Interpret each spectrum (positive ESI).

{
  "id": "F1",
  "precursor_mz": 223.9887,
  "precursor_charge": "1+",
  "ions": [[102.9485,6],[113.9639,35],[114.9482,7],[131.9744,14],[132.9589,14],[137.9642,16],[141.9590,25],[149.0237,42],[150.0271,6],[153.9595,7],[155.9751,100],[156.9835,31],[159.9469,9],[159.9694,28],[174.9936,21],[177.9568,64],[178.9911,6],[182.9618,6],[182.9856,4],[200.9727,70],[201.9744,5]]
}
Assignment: Reads as inorganic or metal-containing ion. Confidence 0.80. It comes off at 148 s.

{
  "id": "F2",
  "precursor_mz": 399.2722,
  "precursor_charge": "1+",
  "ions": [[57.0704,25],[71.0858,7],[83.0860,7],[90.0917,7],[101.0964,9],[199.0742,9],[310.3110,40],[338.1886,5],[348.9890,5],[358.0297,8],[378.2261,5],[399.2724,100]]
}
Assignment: By mass alone: 90.0917 C4H12NO+, 83.0860 C6H11+, 71.0858 C5H11+, 57.0704 C4H9+. It comes off at 152 s.

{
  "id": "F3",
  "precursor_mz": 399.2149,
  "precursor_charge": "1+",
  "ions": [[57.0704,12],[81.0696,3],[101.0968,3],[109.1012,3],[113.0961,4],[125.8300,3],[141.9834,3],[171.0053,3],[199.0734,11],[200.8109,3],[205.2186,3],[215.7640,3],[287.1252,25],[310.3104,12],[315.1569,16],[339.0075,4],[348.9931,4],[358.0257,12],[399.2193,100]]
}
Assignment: By mass alone: 109.1012 C8H13+, 101.0968 C6H13O+, 81.0696 C6H9+, 57.0704 C4H9+. It comes off at 155 s.

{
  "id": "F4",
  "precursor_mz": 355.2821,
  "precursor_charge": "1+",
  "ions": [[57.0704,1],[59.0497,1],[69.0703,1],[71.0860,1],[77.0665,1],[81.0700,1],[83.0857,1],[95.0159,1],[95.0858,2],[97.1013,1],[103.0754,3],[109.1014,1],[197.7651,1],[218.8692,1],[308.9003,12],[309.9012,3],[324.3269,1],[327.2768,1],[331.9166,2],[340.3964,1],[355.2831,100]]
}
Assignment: Best ion formula, uncertain: C19H40NaO4+. It comes off at 156 s.

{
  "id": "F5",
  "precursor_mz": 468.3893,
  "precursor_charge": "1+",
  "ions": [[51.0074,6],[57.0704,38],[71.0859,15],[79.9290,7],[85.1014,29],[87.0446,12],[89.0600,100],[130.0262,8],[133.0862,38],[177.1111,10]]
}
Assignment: [M+NH4]+ of C24H50O7; a weak lead is Hexaethylene glycol monododecyl ether, CCCCCCCCCCCCOCCOCCOCCOCCOCCOCCO or something close to it. Likely class: Organooxygen compounds. Confidence 0.54. It comes off at 157 s.
Peak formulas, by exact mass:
87.0446 = C4H7O2+
85.1014 = C6H13+
71.0859 = C5H11+
57.0704 = C4H9+
51.0074 = H3O3+
Ranked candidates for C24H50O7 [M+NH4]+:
Hexaethylene glycol monododecyl ether, CCCCCCCCCCCCOCCOCCOCCOCCOCCOCCO (0.54)
not listed (0.46)

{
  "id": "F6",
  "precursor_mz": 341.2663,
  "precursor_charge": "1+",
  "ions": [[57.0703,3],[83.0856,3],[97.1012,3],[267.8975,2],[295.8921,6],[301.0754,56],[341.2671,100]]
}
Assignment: Composition C18H38NaO4+; not identified further. Another ion of the same compound would help confirm this. It comes off at 157 s.

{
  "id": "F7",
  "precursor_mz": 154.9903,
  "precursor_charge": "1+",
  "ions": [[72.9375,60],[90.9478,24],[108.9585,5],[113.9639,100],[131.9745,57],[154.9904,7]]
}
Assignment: Reads as inorganic or metal-containing ion. Confidence 0.80. It comes off at 158 s.

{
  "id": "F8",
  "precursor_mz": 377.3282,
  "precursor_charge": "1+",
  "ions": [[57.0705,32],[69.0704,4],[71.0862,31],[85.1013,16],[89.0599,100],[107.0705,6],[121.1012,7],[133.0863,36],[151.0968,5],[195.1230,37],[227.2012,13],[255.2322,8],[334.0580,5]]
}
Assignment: Ion C21H45O5+, likely [M+H]+ of C21H44O5; structure open. Confidence 0.74. It comes off at 159 s.
Peak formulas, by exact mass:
195.1230 = C8H19O5+
151.0968 = C6H15O4+
121.1012 = C9H13+
107.0705 = C4H11O3+
85.1013 = C6H13+
71.0862 = C5H11+
69.0704 = C5H9+
57.0705 = C4H9+
Ranked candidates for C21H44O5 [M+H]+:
2-[2-[2-(2-tridecoxyethoxy)ethoxy]ethoxy]ethanol, CCCCCCCCCCCCCOCCOCCOCCOCCO (0.44)
not listed (0.56)

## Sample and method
Mass spectrometer: Q Exactive
Method: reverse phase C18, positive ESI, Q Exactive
Run type: blank
Title: ABX 3D Mouse Plates 1-16
Accession: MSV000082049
